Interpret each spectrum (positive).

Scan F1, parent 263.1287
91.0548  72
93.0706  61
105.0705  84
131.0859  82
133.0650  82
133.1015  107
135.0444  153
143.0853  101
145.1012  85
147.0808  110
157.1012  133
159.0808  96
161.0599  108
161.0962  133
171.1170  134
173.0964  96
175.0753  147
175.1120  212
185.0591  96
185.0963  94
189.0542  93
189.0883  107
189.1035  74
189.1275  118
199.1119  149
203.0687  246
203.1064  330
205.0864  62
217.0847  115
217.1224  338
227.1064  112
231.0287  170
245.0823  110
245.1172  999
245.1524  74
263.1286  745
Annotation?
Composition C15H19O4+; not identified further. Observed at 219 s.

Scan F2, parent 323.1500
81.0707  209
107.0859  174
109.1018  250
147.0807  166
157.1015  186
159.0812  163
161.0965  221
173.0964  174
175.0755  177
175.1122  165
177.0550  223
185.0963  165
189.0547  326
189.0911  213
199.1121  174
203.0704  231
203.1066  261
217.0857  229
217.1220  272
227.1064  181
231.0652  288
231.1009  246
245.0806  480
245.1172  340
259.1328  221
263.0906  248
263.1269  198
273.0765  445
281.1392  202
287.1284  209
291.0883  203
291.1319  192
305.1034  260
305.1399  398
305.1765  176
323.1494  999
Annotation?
Ion C17H23O6+, likely [M+H]+ of C17H22O6; structure open. Observed at 218 s.
Fragment ions: 323.1494 = C17H23O6+ (precursor); 305.1399 = C17H21O5+ (H2O lost); 287.1284 = C17H19O4+ (2 H2O lost); 281.1392 = C15H21O5+ (C2H2O lost); 203.0704 = C12H11O3+; 199.1121 = C14H15O+; 189.0911 = C12H13O2+; 189.0547 = C11H9O3+; 185.0963 = C13H13O+; 177.0550 = C10H9O3+; 175.1122 = C12H15O+; 175.0755 = C11H11O2+; 173.0964 = C12H13O+; 161.0965 = C11H13O+; 159.0812 = C11H11O+; 157.1015 = C12H13+; 147.0807 = C10H11O+; 109.1018 = C8H13+; 107.0859 = C8H11+; 81.0707 = C6H9+

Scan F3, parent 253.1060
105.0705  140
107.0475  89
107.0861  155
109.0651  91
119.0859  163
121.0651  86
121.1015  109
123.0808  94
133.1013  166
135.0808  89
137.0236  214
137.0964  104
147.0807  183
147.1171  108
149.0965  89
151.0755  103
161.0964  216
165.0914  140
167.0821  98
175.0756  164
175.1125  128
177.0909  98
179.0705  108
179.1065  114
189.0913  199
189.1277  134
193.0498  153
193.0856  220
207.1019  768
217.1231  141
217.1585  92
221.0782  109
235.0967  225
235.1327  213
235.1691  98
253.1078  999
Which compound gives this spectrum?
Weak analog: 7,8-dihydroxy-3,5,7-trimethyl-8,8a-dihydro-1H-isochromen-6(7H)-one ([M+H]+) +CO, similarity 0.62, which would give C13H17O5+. Tentative formulas, best first: C13H17O5+ (77% of fragment height). If right, neutral C13H16O5, [M+H]+. Under C13H17O5+: peaks explained: 235.0967 C13H15O4+, 207.1019 C12H15O3+, 193.0498 C10H9O4+, 189.0913 C12H13O2+, 179.1065 C11H15O2+, 179.0705 C10H11O3+, 177.0909 C11H13O2+, 175.1125 C12H15O+, 175.0756 C11H11O2+, 165.0914 C10H13O2+, 161.0964 C11H13O+, 151.0755 C9H11O2+, 149.0965 C10H13O+, 147.1171 C11H15+, 147.0807 C10H11O+, 137.0964 C9H13O+, 137.0236 C7H5O3+, 135.0808 C9H11O+, 133.1013 C10H13+, 123.0808 C8H11O+, 121.1015 C9H13+, 121.0651 C8H9O+, 119.0859 C9H11+, 109.0651 C7H9O+, 107.0861 C8H11+, 105.0705 C8H9+. Precursor loses H2O to 235.0967, CH2O2 to 207.1019, C2H4O2 to 193.0856, CH2O2 + H2O to 189.0913. Observed at 208 s.

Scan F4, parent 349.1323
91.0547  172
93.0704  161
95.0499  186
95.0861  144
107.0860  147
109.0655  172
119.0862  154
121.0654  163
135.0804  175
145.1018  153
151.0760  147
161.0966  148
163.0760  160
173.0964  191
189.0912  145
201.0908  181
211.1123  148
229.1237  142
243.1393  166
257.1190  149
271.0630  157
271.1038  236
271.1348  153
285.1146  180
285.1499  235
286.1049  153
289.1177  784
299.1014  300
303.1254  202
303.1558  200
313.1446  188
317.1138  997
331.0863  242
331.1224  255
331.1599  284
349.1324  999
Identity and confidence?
Precursor loses H2O to 331.1224. Small ions: 145.1018 C11H13+, 121.0654 C8H9O+, 119.0862 C9H11+, 109.0655 C7H9O+, 107.0860 C8H11+, 95.0861 C7H11+, 95.0499 C6H7O+, 93.0704 C7H9+, 91.0547 C7H7+. Often a marker: 91.0547 (benzyl or tropylium); isomers are possible. Observed at 209 s.

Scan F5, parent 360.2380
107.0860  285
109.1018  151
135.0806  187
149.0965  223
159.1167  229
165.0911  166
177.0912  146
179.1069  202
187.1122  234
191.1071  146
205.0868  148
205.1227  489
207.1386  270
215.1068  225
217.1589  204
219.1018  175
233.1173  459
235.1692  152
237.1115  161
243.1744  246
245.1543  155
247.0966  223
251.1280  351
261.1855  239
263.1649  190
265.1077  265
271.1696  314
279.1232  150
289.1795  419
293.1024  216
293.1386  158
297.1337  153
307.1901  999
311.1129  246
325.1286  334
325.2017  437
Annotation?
Composition C18H34NO6+; not identified further. A better scan would help confirm this. Observed at 220 s.

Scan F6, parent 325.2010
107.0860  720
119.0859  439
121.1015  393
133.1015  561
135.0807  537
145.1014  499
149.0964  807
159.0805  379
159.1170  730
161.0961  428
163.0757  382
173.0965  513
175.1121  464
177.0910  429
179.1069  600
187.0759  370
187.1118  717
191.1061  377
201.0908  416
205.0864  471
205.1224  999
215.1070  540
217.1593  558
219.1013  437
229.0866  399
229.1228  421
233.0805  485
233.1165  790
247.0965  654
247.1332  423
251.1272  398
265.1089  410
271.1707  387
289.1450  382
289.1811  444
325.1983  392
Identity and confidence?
Ion C18H29O5+, likely [M+H]+ of C18H28O5; structure open. Observed at 223 s.
Fragment ions: 289.1811 = C18H25O3+ (2 H2O lost); 271.1707 = C18H23O2+ (3 H2O lost); 247.1332 = C15H19O3+ (C3H10O2 lost); 229.1228 = C15H17O2+ (C3H12O3 lost); 217.1593 = C15H21O+; 205.1224 = C13H17O2+; 179.1069 = C11H15O2+; 177.0910 = C11H13O2+; 175.1121 = C12H15O+; 173.0965 = C12H13O+; 163.0757 = C10H11O2+; 161.0961 = C11H13O+; 159.1170 = C12H15+; 159.0805 = C11H11O+; 149.0964 = C10H13O+; 145.1014 = C11H13+; 135.0807 = C9H11O+; 133.1015 = C10H13+; 121.1015 = C9H13+; 119.0859 = C9H11+; 107.0860 = C8H11+

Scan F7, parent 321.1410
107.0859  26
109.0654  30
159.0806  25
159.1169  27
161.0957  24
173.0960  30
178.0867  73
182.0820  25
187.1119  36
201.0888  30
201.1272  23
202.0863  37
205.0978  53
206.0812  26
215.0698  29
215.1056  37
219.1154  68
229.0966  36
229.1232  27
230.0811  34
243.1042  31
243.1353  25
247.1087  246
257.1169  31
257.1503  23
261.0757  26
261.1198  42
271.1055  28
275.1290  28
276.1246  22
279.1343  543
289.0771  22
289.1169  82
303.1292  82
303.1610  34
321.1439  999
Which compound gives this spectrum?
Precursor loses CH4O to 289.1169. Small ions: 109.0654 C7H9O+. Observed at 219 s.

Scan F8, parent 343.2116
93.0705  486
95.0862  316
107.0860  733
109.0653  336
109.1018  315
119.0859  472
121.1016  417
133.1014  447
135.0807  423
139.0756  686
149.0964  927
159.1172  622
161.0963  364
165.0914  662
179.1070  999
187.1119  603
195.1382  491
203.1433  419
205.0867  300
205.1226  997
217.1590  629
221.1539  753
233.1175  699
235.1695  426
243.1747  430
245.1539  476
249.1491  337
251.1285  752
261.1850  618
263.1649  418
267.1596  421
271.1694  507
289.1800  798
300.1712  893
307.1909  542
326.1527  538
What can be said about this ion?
Ion C18H31O6+, likely [M+H]+ of C18H30O6; structure open. Observed at 222 s.
Fragment ions: 307.1909 = C18H27O4+ (2 H2O lost); 289.1800 = C18H25O3+ (3 H2O lost); 271.1694 = C18H23O2+ (H8O4 lost); 267.1596 = C15H23O4+ (C3H8O2 lost); 263.1649 = C16H23O3+ (C2H8O3 lost); 261.1850 = C17H25O2+ (CH6O4 lost); 249.1491 = C15H21O3+ (C3H10O3 lost); 245.1539 = C16H21O2+ (C2H10O4 lost); 243.1747 = C17H23O+; 235.1695 = C15H23O2+; 221.1539 = C14H21O2+; 217.1590 = C15H21O+; 195.1382 = C12H19O2+; 187.1119 = C13H15O+; 179.1070 = C11H15O2+; 165.0914 = C10H13O2+; 161.0963 = C11H13O+; 159.1172 = C12H15+; 149.0964 = C10H13O+; 139.0756 = C8H11O2+; 135.0807 = C9H11O+; 133.1014 = C10H13+; 121.1016 = C9H13+; 119.0859 = C9H11+; 109.1018 = C8H13+; 109.0653 = C7H9O+; 107.0860 = C8H11+; 95.0862 = C7H11+; 93.0705 = C7H9+

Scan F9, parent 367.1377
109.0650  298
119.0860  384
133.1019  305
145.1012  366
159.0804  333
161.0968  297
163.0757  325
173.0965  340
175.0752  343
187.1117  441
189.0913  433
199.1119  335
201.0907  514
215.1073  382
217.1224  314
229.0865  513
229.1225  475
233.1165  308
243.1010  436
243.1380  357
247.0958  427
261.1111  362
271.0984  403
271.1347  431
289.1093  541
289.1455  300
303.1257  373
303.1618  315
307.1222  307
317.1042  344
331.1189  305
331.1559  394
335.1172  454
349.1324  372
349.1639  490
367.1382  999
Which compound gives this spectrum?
Ion C18H23O8+, likely [M+H]+ of C18H22O8; structure open. Observed at 223 s.
Fragment ions: 367.1382 = C18H23O8+ (precursor); 331.1189 = C18H19O6+ (2 H2O lost); 317.1042 = C17H17O6+ (CH6O2 lost); 289.1455 = C17H21O4+ (CH2O4 lost); 289.1093 = C16H17O5+ (C2H6O3 lost); 271.1347 = C17H19O3+ (CH4O5 lost); 271.0984 = C16H15O4+ (C2H8O4 lost); 229.1225 = C15H17O2+; 229.0865 = C14H13O3+; 217.1224 = C14H17O2+; 215.1073 = C14H15O2+; 199.1119 = C14H15O+; 189.0913 = C12H13O2+; 187.1117 = C13H15O+; 175.0752 = C11H11O2+; 173.0965 = C12H13O+; 163.0757 = C10H11O2+; 161.0968 = C11H13O+; 159.0804 = C11H11O+; 145.1012 = C11H13+; 133.1019 = C10H13+; 119.0860 = C9H11+; 109.0650 = C7H9O+

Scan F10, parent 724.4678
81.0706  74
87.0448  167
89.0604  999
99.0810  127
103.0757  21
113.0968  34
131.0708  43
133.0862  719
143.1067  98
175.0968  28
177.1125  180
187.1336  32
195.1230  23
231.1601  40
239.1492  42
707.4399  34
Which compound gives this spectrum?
Tentative composition C32H70NO16+. Observed at 221 s.
Candidates for C32H66O16 [M+NH4]+, with the chance of each: OCCOCCOCCOCCOCCOCCOCCOCCCCOCCOCCOCCOCCOCCOCCOCCO (in silico): 0.11; CCOCCOCCOCCOCCOCCOCCOCCOCCOCCOCCOCCOCCOCCOCCOCCO: 0.04; none of these: 0.85
Fragment ions: 239.1492 = C10H23O6+; 231.1601 = C12H23O4+; 177.1125 = C8H17O4+; 143.1067 = C8H15O2+; 133.0862 = C6H13O3+; 131.0708 = C6H11O3+; 99.0810 = C6H11O+; 89.0604 = C4H9O2+; 87.0448 = C4H7O2+; 81.0706 = C6H9+

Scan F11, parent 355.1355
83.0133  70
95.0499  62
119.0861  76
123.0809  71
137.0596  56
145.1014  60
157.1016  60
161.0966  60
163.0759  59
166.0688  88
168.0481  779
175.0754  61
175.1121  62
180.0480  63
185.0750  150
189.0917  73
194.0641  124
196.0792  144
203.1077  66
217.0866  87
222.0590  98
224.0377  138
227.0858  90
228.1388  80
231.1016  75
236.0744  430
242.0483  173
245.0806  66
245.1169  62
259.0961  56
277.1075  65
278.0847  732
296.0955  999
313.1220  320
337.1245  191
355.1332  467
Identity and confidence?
Small ions: 157.1016 C12H13+, 145.1014 C11H13+, 123.0809 C8H11O+, 119.0861 C9H11+, 95.0499 C6H7O+, 83.0133 C4H3O2+. Observed at 214 s.

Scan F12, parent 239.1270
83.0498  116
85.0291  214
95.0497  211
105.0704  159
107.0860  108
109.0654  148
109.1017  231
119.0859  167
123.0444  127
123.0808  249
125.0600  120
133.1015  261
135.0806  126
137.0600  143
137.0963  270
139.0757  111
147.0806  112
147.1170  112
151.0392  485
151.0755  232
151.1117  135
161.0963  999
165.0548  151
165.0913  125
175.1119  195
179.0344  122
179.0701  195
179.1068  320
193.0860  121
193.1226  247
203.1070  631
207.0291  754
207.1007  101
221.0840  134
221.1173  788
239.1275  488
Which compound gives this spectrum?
Ion C13H19O4+, likely [M+H]+ of C13H18O4; structure open. Observed at 220 s.
Fragment ions: 239.1275 = C13H19O4+ (precursor); 221.1173 = C13H17O3+ (H2O lost); 203.1070 = C13H15O2+ (2 H2O lost); 193.1226 = C12H17O2+ (CH2O2 lost); 193.0860 = C11H13O3+ (C2H6O lost); 179.1068 = C11H15O2+ (C2H4O2 lost); 179.0701 = C10H11O3+ (C3H8O lost); 175.1119 = C12H15O+ (CH2O2 + H2O lost); 165.0913 = C10H13O2+ (C3H6O2 lost); 165.0548 = C9H9O3+ (C4H10O lost); 161.0963 = C11H13O+ (C2H6O3 lost); 151.1117 = C10H15O+ (C3H4O3 lost); 151.0755 = C9H11O2+ (C4H8O2 lost); 151.0392 = C8H7O3+ (C5H12O lost); 147.1170 = C11H15+ (C2H4O4 lost); 147.0806 = C10H11O+ (C3H8O3 lost); 139.0757 = C8H11O2+; 137.0963 = C9H13O+; 137.0600 = C8H9O2+; 135.0806 = C9H11O+; 133.1015 = C10H13+; 125.0600 = C7H9O2+; 123.0808 = C8H11O+; 123.0444 = C7H7O2+; 119.0859 = C9H11+; 109.1017 = C8H13+; 109.0654 = C7H9O+; 107.0860 = C8H11+; 105.0704 = C8H9+; 95.0497 = C6H7O+; 85.0291 = C4H5O2+; 83.0498 = C5H7O+

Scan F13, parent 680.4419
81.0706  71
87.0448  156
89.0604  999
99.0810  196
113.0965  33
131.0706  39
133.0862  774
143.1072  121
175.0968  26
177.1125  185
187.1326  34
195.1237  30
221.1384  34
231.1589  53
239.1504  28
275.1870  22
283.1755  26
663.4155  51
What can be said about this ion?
Tentatively OCCOCCOCCOCCOCCOCCOCCCCOCCOCCOCCOCCOCCOCCOCCO or a related isomer (C30H62O15, [M+NH4]+). Likely class: Organooxygen compounds. Observed at 219 s.
Candidates for C30H62O15 [M+NH4]+, with the chance of each: CCOCCOCCOCCOCCOCCOCCOCCOCCOCCOCCOCCOCCOCCOCCO: 0.30; OCCOCCOCCOCCOCCOCCOCCCCOCCOCCOCCOCCOCCOCCOCCO: 0.17; none of these: 0.53
Fragment ions: 177.1125 = C8H17O4+; 143.1072 = C8H15O2+; 133.0862 = C6H13O3+; 99.0810 = C6H11O+; 89.0604 = C4H9O2+; 87.0448 = C4H7O2+; 81.0706 = C6H9+

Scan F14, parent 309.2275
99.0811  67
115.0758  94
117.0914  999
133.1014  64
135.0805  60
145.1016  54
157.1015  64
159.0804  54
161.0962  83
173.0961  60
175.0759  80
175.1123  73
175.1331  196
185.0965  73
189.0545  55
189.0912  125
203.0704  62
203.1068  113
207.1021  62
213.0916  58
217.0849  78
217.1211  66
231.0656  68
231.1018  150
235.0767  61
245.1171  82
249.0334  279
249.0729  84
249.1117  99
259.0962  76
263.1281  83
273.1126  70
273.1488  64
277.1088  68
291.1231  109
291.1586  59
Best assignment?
Tentatively PPG (5), CC(O)COC(C)COC(C)COC(C)COC(C)CO or a related isomer (C15H32O6, [M+H]+). Observed at 221 s.
Fragment ions: 175.1331 = C9H19O3+; 161.0962 = C11H13O+; 157.1015 = C12H13+; 145.1016 = C11H13+; 135.0805 = C9H11O+; 133.1014 = C10H13+; 117.0914 = C6H13O2+; 115.0758 = C6H11O2+; 99.0811 = C6H11O+

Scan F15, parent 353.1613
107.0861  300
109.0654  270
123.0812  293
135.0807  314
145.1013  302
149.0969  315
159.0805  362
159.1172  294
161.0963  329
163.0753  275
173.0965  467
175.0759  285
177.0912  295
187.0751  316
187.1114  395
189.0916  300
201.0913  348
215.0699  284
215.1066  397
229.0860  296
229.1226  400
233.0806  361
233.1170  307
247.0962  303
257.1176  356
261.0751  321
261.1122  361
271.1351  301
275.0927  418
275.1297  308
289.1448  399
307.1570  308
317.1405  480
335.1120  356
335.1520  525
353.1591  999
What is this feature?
Composition C18H25O7+; not identified further. A better scan would help confirm this. Observed at 215 s.
Fragment ions: 353.1591 = C18H25O7+ (precursor); 317.1405 = C18H21O5+ (2 H2O lost); 289.1448 = C17H21O4+ (CH2O2 + H2O lost); 275.1297 = C16H19O4+ (C2H6O3 lost); 275.0927 = C15H15O5+ (C3H10O2 lost); 271.1351 = C17H19O3+ (CH6O4 lost); 257.1176 = C16H17O3+ (C2H8O4 lost); 229.1226 = C15H17O2+; 201.0913 = C13H13O2+; 189.0916 = C12H13O2+; 177.0912 = C11H13O2+; 175.0759 = C11H11O2+; 173.0965 = C12H13O+; 163.0753 = C10H11O2+; 161.0963 = C11H13O+; 159.1172 = C12H15+; 159.0805 = C11H11O+; 149.0969 = C10H13O+; 145.1013 = C11H13+; 135.0807 = C9H11O+; 123.0812 = C8H11O+; 109.0654 = C7H9O+; 107.0861 = C8H11+

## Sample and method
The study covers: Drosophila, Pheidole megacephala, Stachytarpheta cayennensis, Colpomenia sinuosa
Acquired on: Q Exactive
Sample metadata: method: C18 reverse phase, positive mode, Q Exactive; material: seawater dissolved organic matter; extract: methanol (100%); latitude and longitude as deposited: 21.63 N, 158.05 W
Study: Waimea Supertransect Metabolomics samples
